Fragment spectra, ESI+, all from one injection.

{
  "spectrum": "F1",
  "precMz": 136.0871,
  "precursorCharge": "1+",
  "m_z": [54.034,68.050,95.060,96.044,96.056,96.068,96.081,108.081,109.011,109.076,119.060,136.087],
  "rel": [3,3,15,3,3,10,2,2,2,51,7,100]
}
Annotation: Mass differences fit NH3 to 119.060, HCN to 109.076. Likely formula C7H9N3 ([M+H]+, ion C7H10N3+). Estimated probability 0.78. Observed at 9.1 min.
Ranked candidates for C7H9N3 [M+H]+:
  3-(1-methylimidazol-2-yl)propanenitrile, Cn1ccnc1CCC#N, p=0.05
  4-(1H-imidazol-5-yl)butanenitrile, N#CCCCc1cnc[nH]1, p=0.04
  3-(1-methylimidazol-4-yl)propanenitrile, Cn1cnc(CCC#N)c1, p=0.04
  3-(3-methylimidazol-4-yl)propanenitrile, Cn1cncc1CCC#N, p=0.03
  not listed, p=0.84

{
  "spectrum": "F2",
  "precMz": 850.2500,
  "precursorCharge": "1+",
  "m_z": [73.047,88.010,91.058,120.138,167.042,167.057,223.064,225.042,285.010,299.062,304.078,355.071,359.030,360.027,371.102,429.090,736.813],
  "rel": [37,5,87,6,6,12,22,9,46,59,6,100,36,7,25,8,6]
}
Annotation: Likely siloxane background ion. Estimated probability 0.95. Observed at 9.9 min.

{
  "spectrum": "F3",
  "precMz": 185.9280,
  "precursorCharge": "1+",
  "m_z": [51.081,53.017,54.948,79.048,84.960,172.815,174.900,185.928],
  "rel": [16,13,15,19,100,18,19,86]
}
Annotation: Likely inorganic or metal-containing ion. Estimated probability 0.65. Observed at 12.5 min.

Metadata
Organism or sample type: Homo sapiens
Acquired on: Q Exactive
Extract: 80% methanol
Material: saliva
Time: 10:00 h
Dataset: SEED - Saliva Dataset
